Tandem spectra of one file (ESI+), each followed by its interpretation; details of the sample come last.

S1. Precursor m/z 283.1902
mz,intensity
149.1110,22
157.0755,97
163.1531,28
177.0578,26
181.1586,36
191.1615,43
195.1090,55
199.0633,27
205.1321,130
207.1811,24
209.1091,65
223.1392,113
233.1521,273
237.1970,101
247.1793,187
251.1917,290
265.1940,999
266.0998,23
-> Best ion formula, uncertain: C16H27O4+. A better scan would help confirm this. Some main peaks are unassigned, so the spectrum may be mixed. RT 11.5 min.

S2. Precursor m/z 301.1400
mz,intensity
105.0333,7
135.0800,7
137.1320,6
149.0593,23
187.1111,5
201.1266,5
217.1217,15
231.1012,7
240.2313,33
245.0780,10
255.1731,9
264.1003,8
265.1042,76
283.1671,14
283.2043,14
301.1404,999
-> Ion formula C16H22NaO4+; adduct and structure open. Another ion of the same compound would help confirm this. RT 13.2 min.

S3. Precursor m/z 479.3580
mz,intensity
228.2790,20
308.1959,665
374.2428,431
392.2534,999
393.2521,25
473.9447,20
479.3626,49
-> Ranked ion formulas (unconfirmed): C26H47N4O4+ (score 0.08, explains 79%). RT 11.7 min.

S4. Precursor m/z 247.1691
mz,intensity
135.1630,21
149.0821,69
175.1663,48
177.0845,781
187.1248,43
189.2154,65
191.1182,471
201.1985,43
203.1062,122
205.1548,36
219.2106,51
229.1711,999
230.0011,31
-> Ion formula C16H23O2+; adduct and structure open. A better scan would help confirm this. Some main peaks are unassigned, so the spectrum may be mixed. RT 13.4 min.

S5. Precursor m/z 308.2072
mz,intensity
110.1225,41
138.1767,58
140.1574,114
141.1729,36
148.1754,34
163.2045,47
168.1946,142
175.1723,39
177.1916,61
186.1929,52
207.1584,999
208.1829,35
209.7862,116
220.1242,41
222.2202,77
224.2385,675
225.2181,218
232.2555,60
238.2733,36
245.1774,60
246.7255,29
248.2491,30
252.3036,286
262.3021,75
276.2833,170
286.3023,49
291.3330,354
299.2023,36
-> Best ion formula, uncertain: C14H30NO6+. Another ion of the same compound would help confirm this. RT 13.0 min.

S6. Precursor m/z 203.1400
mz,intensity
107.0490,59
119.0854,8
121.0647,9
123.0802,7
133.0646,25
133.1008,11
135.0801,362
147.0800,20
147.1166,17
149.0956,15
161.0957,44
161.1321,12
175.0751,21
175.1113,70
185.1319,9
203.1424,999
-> Peaks explained: 175.1113 C12H15O+, 135.0801 C9H11O+, 107.0490 C7H7O+. C14H19O+; most likely C14H18O as [M+H]+. No structure assigned. RT 10.7 min.

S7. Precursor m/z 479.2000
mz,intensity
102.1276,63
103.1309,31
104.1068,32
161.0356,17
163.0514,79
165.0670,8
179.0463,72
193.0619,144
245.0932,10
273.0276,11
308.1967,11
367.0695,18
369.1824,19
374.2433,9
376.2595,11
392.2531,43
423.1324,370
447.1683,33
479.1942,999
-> Fragments: 423.1324 C17H29O8P2+, 193.0619 C7H14O4P+, 179.0463 C6H12O4P+, 163.0514 C6H12O3P+. Best ion formula, uncertain: C21H37O8P2+. RT 10.5 min.

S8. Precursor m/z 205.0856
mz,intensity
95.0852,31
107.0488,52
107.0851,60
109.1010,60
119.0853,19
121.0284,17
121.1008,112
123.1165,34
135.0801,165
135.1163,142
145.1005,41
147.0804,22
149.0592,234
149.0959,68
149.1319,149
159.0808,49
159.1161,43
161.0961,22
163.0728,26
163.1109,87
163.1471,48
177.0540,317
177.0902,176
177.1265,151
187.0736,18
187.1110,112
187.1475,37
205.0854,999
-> Best ion formula, uncertain: C12H13O3+. RT 10.5 min.
Structure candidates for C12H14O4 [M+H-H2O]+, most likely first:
4-(4-ethoxyphenyl)-4-oxobutanoic acid, CCOc1ccc(C(=O)CCC(=O)O)cc1: 0.17
other: 0.83

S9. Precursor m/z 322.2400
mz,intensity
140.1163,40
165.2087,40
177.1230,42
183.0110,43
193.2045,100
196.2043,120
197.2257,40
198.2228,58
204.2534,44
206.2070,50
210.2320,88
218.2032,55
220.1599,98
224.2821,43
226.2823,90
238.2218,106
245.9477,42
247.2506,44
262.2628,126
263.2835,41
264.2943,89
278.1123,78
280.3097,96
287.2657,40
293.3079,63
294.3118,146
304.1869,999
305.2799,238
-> Best ion formula, uncertain: C19H32NO3+. A better scan would help confirm this. RT 13.2 min.

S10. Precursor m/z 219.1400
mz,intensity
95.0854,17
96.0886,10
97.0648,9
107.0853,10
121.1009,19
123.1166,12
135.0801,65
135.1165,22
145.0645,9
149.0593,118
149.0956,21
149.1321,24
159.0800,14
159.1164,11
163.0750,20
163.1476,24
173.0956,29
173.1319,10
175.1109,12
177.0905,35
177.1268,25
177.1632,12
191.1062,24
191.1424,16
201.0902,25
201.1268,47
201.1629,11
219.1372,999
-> C14H19O2+; most likely C14H18O2 as [M+H]+. No structure assigned. RT 13.3 min.

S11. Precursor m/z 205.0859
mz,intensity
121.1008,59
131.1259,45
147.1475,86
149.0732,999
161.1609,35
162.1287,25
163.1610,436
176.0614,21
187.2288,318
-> Best ion formula, uncertain: C12H13O3+. A better scan would help confirm this. Some main peaks are unassigned, so the spectrum may be mixed. RT 12.7 min.

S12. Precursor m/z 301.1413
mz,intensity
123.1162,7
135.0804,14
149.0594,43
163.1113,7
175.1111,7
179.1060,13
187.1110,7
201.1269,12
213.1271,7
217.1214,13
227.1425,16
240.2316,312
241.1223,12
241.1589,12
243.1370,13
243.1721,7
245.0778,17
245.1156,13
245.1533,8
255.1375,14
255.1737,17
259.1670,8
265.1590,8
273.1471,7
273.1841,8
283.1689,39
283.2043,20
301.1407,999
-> Best ion formula, uncertain: C16H22NaO4+. Another ion of the same compound would help confirm this. RT 12.2 min.

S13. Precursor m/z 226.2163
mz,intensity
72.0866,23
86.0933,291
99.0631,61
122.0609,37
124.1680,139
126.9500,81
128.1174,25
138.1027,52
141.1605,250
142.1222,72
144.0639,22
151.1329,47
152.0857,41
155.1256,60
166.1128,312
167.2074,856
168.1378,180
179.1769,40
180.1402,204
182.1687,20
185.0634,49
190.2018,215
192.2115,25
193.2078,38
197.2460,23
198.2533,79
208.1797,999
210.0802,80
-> Best ion formula, uncertain: C14H28NO+. Some main peaks are unassigned, so the spectrum may be mixed. RT 13.3 min.

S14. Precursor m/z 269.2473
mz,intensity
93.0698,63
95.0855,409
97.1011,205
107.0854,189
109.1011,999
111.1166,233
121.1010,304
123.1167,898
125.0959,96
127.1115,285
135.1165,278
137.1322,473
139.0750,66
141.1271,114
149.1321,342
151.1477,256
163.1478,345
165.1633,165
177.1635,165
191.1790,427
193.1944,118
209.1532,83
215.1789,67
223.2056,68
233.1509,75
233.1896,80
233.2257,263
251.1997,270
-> C17H33O2+; most likely C17H32O2 as [M+H]+. No structure assigned. RT 13.0 min.

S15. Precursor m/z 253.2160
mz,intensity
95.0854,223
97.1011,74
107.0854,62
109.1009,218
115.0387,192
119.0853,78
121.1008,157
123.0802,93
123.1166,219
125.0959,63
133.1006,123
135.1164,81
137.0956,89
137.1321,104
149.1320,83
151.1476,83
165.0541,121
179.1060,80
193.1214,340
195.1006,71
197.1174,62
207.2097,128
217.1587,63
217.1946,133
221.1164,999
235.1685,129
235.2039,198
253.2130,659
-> Neutral losses: 2 H2O to 217.1946, CH2O2 to 207.2097. Fragments with one fitting formula: 123.1166 C9H15+, 109.1009 C8H13+, 95.0854 C7H11+. RT 12.4 min.

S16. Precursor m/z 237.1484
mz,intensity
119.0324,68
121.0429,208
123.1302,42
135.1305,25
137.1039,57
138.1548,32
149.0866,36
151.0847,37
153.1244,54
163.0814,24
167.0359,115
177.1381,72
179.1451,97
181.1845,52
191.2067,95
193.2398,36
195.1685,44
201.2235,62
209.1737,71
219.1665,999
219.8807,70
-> Best ion formula, uncertain: C14H21O3+. A better scan would help confirm this. Some main peaks are unassigned, so the spectrum may be mixed. RT 10.1 min.

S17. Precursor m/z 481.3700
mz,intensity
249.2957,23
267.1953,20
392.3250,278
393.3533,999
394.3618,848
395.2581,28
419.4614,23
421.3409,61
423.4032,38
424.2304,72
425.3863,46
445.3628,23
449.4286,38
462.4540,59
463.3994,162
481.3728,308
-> Ranked ion formulas (unconfirmed): C32H49O3+ (score 0.10, explains 51%); C29H53O3S+ (score 0.09, explains 51%). RT 11.1 min.

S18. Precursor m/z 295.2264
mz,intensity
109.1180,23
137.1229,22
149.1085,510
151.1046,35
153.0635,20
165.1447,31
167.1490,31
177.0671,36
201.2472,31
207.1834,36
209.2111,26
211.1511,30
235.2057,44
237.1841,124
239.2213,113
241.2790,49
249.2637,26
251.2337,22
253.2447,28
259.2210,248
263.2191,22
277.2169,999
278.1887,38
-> Fragment formulas: 277.2169 C18H29O2+, 237.1841 C15H25O2+, 235.2057 C16H27O+. C18H31O3+; most likely C18H30O3 as [M+H]+. No structure assigned. RT 10.5 min.

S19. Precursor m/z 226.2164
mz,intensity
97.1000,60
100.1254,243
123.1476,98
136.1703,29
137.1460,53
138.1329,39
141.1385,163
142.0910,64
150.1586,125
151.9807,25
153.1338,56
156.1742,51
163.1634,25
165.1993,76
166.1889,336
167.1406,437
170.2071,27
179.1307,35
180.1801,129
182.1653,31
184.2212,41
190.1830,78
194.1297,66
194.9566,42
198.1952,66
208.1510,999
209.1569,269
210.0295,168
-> Fragments with one fitting formula: 156.1742 C10H22N+, 97.1000 C7H13+. RT 12.3 min.

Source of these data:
Sample origin: Homo sapiens
Mass spectrometer: LTQ Orbitrap Velos
Method: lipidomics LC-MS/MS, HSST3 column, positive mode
Material: primary lung fibroblasts
Time: 48 h
Treatment: icMERS-CoV infection
Study: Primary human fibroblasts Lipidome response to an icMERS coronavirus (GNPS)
